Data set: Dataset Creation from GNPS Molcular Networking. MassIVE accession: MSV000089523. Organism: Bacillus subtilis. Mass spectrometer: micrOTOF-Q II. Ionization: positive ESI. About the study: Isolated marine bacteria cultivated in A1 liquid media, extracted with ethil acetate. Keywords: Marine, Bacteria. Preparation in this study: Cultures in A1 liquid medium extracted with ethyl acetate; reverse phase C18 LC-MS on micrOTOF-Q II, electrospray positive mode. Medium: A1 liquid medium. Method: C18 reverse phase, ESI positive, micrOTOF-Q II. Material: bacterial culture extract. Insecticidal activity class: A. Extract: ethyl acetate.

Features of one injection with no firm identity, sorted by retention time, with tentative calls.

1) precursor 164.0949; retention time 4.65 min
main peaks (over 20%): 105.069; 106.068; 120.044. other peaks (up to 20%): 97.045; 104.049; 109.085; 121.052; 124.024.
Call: Best ion formula, uncertain: C7H10N5+. This scan alone may not settle the call. Much of the strong signal is not assigned to this ion.

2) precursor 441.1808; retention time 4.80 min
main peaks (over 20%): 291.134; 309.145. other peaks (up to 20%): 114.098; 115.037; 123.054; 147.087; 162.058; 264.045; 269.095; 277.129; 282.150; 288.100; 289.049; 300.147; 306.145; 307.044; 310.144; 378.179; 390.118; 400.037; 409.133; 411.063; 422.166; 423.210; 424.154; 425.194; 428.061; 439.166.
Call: Candidate ion formulas, none certain: C27H25N2O4+ (score 0.18, explains 84%).

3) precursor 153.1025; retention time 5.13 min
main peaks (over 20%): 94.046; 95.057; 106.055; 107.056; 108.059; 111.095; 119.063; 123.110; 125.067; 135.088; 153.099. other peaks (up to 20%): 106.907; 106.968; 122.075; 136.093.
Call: Composition C8H13N2O+; not identified further. This scan alone may not settle the call. Much of the strong signal is not assigned to this ion.

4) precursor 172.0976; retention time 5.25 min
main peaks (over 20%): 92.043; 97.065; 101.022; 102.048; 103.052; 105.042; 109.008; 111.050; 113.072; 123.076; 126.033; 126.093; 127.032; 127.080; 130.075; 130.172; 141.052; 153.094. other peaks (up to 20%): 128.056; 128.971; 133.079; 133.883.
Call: Mass differences fit C2H5NO2 to 97.065. Low-mass fragments fit 113.072 C5H9N2O+.

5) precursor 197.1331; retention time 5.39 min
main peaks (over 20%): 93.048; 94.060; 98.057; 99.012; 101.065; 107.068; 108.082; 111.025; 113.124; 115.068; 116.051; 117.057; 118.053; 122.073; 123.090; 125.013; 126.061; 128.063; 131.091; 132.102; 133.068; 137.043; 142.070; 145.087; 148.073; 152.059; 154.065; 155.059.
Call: Unassigned.

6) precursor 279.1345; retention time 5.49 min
main peaks (over 20%): 147.092 [C9H11N2+ (piece *n1cnc2cc(C)c(C)cc21)]. other peaks (up to 20%): 120.079 [C8H10N+]; 131.060 [C8H7N2+]; 132.067 [C5H10NO3+]; 148.095.
Call: Likely alpha-ribazole, Cc1cc2ncn(C3OC(CO)C(O)C3O)c2cc1C (C14H18N2O4, [M+H]+). Class: Nucleoside and nucleotide analogues. (p = 0.81).
Possible structures for C14H18N2O4 [M+H]+ (probability): alpha-ribazole, Cc1cc2ncn(C3OC(CO)C(O)C3O)c2cc1C: 81%; not listed: 19%

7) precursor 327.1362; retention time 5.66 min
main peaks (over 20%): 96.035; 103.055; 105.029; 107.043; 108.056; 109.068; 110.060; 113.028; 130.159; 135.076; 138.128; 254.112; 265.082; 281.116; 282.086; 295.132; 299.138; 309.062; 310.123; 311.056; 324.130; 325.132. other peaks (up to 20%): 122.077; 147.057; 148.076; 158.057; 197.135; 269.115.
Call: Mass differences fit CO to 299.138. Low-mass fragments fit 138.128 C9H16N+, 130.159 C8H20N+.

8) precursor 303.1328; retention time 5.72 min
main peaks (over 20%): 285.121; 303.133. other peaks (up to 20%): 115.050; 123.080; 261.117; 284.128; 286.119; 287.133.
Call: Candidate ion formulas, none certain: C17H17F2N2O+ (score 0.80, explains 67%). The first would be C17H16F2N2O as [M+H]+. Assuming C17H17F2N2O+: fragments: 285.121 C17H15F2N2+, 261.117 C15H15F2N2+, 123.080 C8H11O+. Mass differences fit H2O to 285.121.

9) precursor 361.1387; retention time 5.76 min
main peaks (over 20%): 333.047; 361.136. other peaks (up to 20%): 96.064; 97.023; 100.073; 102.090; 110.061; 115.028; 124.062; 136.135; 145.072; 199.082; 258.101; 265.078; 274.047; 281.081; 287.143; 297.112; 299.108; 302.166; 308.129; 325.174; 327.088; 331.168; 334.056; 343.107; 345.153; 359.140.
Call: Mass differences fit C6H10O5 to 199.082. Low-mass fragments fit 110.061 C6H8NO+.

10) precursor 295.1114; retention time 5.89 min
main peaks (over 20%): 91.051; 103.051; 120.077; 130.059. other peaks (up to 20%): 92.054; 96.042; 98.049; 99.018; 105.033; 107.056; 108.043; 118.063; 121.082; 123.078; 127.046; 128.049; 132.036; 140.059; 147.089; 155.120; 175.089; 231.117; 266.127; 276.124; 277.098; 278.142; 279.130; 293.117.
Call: Candidate ion formulas, none certain: C14H19N2O3S+ (score 0.44, explains 75%).

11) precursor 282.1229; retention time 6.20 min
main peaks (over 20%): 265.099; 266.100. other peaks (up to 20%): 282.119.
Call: Best ion formula, uncertain: C16H16N3O2+. This scan alone may not settle the call.

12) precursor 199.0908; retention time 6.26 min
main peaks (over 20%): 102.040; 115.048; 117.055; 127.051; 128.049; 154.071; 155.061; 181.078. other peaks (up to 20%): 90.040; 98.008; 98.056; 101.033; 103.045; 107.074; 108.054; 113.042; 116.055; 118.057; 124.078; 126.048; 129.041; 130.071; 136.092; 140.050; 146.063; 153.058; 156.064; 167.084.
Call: Mass differences fit H2O to 181.078.

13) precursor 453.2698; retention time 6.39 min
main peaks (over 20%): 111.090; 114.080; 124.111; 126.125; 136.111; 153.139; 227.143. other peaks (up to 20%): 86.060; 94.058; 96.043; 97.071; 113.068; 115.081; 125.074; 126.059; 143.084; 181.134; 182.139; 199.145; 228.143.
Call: Low-mass fragments fit 153.139 C9H17N2+, 86.060 C4H8NO+.

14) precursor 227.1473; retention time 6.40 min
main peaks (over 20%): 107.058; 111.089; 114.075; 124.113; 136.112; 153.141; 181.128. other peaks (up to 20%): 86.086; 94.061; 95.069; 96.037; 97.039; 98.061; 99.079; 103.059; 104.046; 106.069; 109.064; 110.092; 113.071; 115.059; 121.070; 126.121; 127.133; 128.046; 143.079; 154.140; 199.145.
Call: The ion at 114.075 would be the monomer if this is a proton-bound dimer.

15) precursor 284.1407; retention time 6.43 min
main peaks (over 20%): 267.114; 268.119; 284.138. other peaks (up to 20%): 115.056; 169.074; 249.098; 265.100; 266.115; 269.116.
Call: Reads as metal adduct ion. (p = 0.69)

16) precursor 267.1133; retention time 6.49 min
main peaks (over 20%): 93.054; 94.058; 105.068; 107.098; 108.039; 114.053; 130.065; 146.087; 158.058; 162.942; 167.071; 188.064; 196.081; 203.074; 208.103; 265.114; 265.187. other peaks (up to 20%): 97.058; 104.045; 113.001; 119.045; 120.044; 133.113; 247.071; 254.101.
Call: Composition C16H15N2O2+; not identified further. This ion alone may not settle the call.

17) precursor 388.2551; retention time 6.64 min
main peaks (over 20%): 327.201 [C14H31O8+ (piece *OCCOCCOCCOCCOCCOCCOCCO)]; 371.227 [C16H35O9+ (NH3 lost)]; 386.171. other peaks (up to 20%): 97.038; 106.073; 108.068; 110.078; 117.066; 119.079; 133.088; 141.040 [C3H9O6+]; 146.093; 256.051; 283.169; 286.119; 299.136; 300.110; 309.190 [C14H29O7+ (piece *CCOCCOCCOCCOCCOCCOCCO)]; 310.104; 316.087; 328.106; 330.154; 331.137; 341.093; 359.155; 368.088; 370.085; 372.222 [C15H34NO9+ (CH4 lost)].
Call: Likely Octaethylene glycol, OCCOCCOCCOCCOCCOCCOCCOCCO (C16H34O9, [M+NH4]+). Class: Organooxygen compounds. This scan alone may not settle the call. (p = 0.80).
Possible structures for C16H34O9 [M+NH4]+ (probability): Octaethylene glycol, OCCOCCOCCOCCOCCOCCOCCOCCO: 80%; not listed: 20%

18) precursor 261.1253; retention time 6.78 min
main peaks (over 20%): 103.053 [C8H7+]; 120.078 [C8H10N+]; 261.123 [C14H17N2O3+ (precursor)]. other peaks (up to 20%): 91.052 [C2H7N2O2+]; 104.056; 107.049 [C7H7O+]; 115.051 [C4H7N2O2+]; 121.082.
Call: Best ion formula, uncertain: C14H17N2O3+. (p = 0.79)

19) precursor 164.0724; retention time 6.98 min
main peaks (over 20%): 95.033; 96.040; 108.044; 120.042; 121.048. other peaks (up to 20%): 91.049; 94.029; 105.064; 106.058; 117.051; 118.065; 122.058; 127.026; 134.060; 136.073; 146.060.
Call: Ion C9H10NO2+, likely [M+H]+ of C9H9NO2; structure open. Much of the strong signal is not assigned to this ion.
